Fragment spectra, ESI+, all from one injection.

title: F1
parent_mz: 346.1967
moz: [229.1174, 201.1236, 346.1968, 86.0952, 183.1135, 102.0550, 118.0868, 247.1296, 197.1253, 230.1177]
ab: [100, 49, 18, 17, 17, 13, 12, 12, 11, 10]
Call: Likely formula C15H27N3O6 ([M+H]+, ion C15H28N3O6+). Retention time: 146 s.
Possible structures for C15H27N3O6 [M+H]+ (probability): 0.14 Leu-Asp-Val, CC(C)CC(N)C(=O)NC(CC(=O)O)C(=O)NC(C(=O)O)C(C)C; 0.12 Glu-Val-Val, CC(C)C(NC(=O)C(NC(=O)C(N)CCC(=O)O)C(C)C)C(=O)O; 0.10 Val-Glu-Val, CC(C)C(N)C(=O)NC(CCC(=O)O)C(=O)NC(C(=O)O)C(C)C; 0.09 Asp-Ile-Val, CCC(C)C(NC(=O)C(N)CC(=O)O)C(=O)NC(C(=O)O)C(C)C; 0.55 none of these

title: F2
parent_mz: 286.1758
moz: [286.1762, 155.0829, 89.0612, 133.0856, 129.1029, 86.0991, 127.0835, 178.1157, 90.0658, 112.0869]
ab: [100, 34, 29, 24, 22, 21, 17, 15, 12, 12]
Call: Likely formula C13H23N3O4 ([M+H]+, ion C13H24N3O4+). Retention time: 146 s.

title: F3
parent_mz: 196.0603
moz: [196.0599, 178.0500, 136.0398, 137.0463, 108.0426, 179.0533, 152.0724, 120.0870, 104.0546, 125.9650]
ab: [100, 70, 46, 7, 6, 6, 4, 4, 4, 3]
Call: Likely N-Acetyl Mesalazine, CC(=O)Nc1ccc(O)c(C(=O)O)c1 (C9H9NO4, [M+H]+). A better scan would help confirm this. Retention time: 147 s.
Possible structures for C9H9NO4 [M+H]+ (probability): 0.74 N-Acetyl Mesalazine, CC(=O)Nc1ccc(O)c(C(=O)O)c1; 0.26 none of these

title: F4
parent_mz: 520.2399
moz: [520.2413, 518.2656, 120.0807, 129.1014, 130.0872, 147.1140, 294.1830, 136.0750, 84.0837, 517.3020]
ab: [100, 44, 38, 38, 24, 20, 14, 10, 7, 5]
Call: Small ions: 130.0872 C6H12NO2+, 120.0807 C8H10N+. Retention time: 147 s.

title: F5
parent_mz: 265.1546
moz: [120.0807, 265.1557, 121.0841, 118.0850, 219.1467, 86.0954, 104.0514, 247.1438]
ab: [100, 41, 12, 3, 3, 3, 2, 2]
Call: Likely formula C14H20N2O3 ([M+H]+, ion C14H21N2O3+). A better scan would help confirm this. Retention time: 147 s.
Possible structures for C14H20N2O3 [M+H]+ (probability): 0.17 Phenylalanylvaline, CC(C)C(NC(=O)C(N)Cc1ccccc1)C(=O)O; 0.83 none of these

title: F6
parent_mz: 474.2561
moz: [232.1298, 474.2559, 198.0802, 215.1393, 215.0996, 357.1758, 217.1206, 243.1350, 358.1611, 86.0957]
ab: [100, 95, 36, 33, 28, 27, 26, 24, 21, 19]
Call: Ion formula probably C20H36N5O8+. Retention time: 148 s.

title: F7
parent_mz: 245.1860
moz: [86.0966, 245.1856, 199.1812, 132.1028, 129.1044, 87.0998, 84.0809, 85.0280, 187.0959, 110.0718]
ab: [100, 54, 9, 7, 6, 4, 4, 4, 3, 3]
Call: [M+H]+ of C12H24N2O3; a weak lead is Leucylleucine, CC(C)CC(N)C(=O)NC(CC(C)C)C(=O)O or something close to it. Class: Carboxylic acids and derivatives. Retention time: 150 s.
Possible structures for C12H24N2O3 [M+H]+ (probability): 0.54 Leucylleucine, CC(C)CC(N)C(=O)NC(CC(C)C)C(=O)O; 0.05 H-Leu-Ile-OH, CCC(C)C(NC(=O)C(N)CC(C)C)C(=O)O; 0.04 H-Ile-Leu-OH, CCC(C)C(N)C(=O)NC(CC(C)C)C(=O)O; 0.03 Isoleucylisoleucine, CCC(C)C(N)C(=O)NC(C(=O)O)C(C)CC; 0.34 none of these

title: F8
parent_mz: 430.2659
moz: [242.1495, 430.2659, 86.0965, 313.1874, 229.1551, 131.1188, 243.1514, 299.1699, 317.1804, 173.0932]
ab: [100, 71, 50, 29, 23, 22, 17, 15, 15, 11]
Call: Ion formula probably C19H36N5O6+. Retention time: 151 s.

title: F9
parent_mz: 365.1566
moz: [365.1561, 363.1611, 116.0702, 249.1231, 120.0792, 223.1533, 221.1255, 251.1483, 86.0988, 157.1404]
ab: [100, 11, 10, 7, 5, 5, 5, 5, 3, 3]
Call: Small ions: 116.0702 C5H10NO2+. Retention time: 155 s.

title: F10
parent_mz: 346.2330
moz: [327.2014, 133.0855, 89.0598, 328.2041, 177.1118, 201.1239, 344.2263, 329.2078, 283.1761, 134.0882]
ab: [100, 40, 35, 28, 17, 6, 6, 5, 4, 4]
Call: Ion formula probably C16H32N3O5+. The call may need more than this one scan. Some main peaks are unassigned, so the spectrum may be mixed. Retention time: 156 s.

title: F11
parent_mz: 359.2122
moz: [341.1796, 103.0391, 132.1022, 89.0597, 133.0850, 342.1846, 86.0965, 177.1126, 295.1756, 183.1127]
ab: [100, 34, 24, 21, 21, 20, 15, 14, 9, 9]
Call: Probably not a sample metabolite as such: magnesium adduct ion, MgC17H35O4S+. Retention time: 156 s.

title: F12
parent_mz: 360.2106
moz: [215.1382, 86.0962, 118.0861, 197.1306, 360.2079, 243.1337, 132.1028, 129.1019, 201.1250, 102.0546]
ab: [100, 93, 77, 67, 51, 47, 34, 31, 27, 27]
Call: Small ions: 132.1028 C6H14NO2+, 118.0861 C5H12NO2+, 102.0546 C4H8NO2+, 86.0962 C5H12N+. Retention time: 159 s.

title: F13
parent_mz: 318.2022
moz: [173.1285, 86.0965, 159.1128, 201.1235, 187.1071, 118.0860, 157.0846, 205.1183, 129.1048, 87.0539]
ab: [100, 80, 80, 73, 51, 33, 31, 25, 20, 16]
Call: Ranked ion formulas (unconfirmed): C14H28N3O5+, score 0.80. The first would be C14H27N3O5 as [M+H]+. Small ions: 118.0860 C5H12NO2+, 86.0965 C5H12N+. Retention time: 160 s.

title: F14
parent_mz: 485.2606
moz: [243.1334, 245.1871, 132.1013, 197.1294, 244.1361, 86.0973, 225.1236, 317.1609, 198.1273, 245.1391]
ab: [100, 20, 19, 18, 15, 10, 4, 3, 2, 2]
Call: Ion formula probably C22H37N4O8+. This ion alone may not settle the call. Retention time: 161 s.

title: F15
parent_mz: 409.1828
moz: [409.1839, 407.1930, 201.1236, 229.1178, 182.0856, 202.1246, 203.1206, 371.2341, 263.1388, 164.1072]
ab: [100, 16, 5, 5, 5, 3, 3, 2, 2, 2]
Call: Unknown. Retention time: 163 s.

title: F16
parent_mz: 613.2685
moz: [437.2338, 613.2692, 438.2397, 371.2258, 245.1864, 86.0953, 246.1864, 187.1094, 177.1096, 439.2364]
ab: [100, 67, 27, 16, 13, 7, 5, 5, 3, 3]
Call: Likely formula C24H46O16 ([M+Na]+, ion C24H46NaO16+). This ion alone may not settle the call. Retention time: 164 s.

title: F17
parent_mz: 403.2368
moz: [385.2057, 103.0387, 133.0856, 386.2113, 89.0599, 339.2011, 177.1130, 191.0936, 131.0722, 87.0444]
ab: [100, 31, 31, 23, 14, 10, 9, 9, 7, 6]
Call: Probably not a sample metabolite as such: magnesium adduct ion, MgC14H36N4O6Na+. Retention time: 165 s.

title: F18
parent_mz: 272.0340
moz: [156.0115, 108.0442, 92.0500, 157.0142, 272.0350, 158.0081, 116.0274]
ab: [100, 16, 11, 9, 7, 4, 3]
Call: Ranked ion formulas (unconfirmed): C9H10N3O5S+, score 0.79. The first would be C9H9N3O5S as [M+H]+. Small ions: 92.0500 C6H6N+. Retention time: 168 s.

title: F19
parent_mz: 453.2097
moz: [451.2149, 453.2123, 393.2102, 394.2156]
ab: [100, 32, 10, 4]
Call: Ion formula probably C24H31F2O6+. A better scan would help confirm this. Some main peaks are unassigned, so the spectrum may be mixed. Retention time: 170 s.

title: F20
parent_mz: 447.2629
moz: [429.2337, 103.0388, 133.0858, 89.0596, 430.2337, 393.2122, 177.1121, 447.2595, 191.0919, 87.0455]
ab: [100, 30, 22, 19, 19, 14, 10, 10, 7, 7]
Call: Small ions: 103.0388 C4H7O3+, 89.0596 C4H9O2+. Retention time: 171 s.

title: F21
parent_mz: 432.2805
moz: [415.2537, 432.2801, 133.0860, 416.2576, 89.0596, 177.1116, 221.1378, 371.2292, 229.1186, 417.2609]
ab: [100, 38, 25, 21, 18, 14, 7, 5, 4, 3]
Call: Likely Nonaethylene glycol, OCCOCCOCCOCCOCCOCCOCCOCCOCCO (C18H38O10, [M+NH4]+). Class: Organooxygen compounds. Retention time: 172 s.
Possible structures for C18H38O10 [M+NH4]+ (probability): 0.86 Nonaethylene glycol, OCCOCCOCCOCCOCCOCCOCCOCCOCCO; 0.14 none of these

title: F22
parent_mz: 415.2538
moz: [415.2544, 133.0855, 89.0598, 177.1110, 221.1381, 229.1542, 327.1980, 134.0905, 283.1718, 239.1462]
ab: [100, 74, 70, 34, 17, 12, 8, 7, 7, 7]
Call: Ion formula probably C18H39O10+. Possibly formed in the source. Retention time: 172 s.

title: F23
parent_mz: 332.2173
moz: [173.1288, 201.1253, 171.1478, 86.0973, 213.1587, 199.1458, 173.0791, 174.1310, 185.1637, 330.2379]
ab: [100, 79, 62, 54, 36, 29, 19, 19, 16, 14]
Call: Likely formula C15H29N3O5 ([M+H]+, ion C15H30N3O5+). Class: Carboxylic acids and derivatives. A better scan would help confirm this. Retention time: 174 s.
Possible structures for C15H29N3O5 [M+H]+ (probability): 0.21 Ser-Leu-Leu, CC(C)CC(NC(=O)C(CC(C)C)NC(=O)C(N)CO)C(=O)O; 0.09 Ser-Leu-Ile, CCC(C)C(NC(=O)C(CC(C)C)NC(=O)C(N)CO)C(=O)O; 0.06 Ser-Ile-Leu, CCC(C)C(NC(=O)C(N)CO)C(=O)NC(CC(C)C)C(=O)O; 0.04 Ser-Ile-Ile, CCC(C)C(NC(=O)C(NC(=O)C(N)CO)C(C)CC)C(=O)O; 0.60 none of these

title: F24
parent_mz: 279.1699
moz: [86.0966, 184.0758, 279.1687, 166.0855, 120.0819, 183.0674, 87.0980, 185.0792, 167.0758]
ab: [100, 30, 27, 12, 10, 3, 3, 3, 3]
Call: Ranked ion formulas (unconfirmed): C15H23N2O3+, score 0.90. The first would be C15H22N2O3 as [M+H]+. Small ions: 120.0819 C8H10N+, 86.0966 C5H12N+. Retention time: 175 s.

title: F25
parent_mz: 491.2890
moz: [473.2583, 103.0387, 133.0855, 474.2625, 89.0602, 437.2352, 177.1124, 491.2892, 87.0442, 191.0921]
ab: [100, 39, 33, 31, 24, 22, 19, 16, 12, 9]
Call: Ion formula probably C28H44O5P+. The call may need more than this one scan. Retention time: 177 s.

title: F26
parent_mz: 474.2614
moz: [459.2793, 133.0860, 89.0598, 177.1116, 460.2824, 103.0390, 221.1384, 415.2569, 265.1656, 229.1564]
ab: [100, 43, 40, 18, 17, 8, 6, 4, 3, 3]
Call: Small ions: 103.0390 C4H7O3+, 89.0598 C4H9O2+. Retention time: 177 s.

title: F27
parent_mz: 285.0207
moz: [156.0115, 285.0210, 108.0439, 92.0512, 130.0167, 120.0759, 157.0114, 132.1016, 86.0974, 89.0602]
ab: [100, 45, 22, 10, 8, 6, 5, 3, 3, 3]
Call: Likely Sulfachloropyridazine, Nc1ccc(S(=O)(=O)Nc2ccc(Cl)nn2)cc1 (C10H9ClN4O2S, [M+H]+). Retention time: 182 s.
Possible structures for C10H9ClN4O2S [M+H]+ (probability): 0.88 Sulfachloropyridazine, Nc1ccc(S(=O)(=O)Nc2ccc(Cl)nn2)cc1; 0.04 Sulfaclozine, Nc1ccc(S(=O)(=O)Nc2cncc(Cl)n2)cc1; 0.08 none of these

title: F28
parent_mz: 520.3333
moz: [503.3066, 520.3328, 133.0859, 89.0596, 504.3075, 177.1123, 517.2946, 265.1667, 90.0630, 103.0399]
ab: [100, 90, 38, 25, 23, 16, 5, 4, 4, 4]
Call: Likely undecaethylene glycol, OCCOCCOCCOCCOCCOCCOCCOCCOCCOCCOCCO (C22H46O12, [M+NH4]+). Class: Organooxygen compounds. Retention time: 184 s.
Possible structures for C22H46O12 [M+NH4]+ (probability): 0.83 undecaethylene glycol, OCCOCCOCCOCCOCCOCCOCCOCCOCCOCCOCCO; 0.17 none of these

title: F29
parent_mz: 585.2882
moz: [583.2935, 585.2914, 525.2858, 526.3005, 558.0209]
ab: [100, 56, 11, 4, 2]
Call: Ion formula probably C24H50KO13+. This ion alone may not settle the call. Some main peaks are unassigned, so the spectrum may be mixed. Retention time: 185 s.

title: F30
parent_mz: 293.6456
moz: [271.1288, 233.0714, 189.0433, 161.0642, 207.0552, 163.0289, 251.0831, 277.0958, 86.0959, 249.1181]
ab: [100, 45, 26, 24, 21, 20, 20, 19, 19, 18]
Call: Small ions: 86.0959 C5H12N+. Retention time: 186 s.

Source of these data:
Organism: Homo sapiens
MS platform: maXis
Study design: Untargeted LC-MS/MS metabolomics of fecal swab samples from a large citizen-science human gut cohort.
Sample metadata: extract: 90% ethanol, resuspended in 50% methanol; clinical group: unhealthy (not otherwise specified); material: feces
Dataset: AmericanGut3K dataset
MassIVE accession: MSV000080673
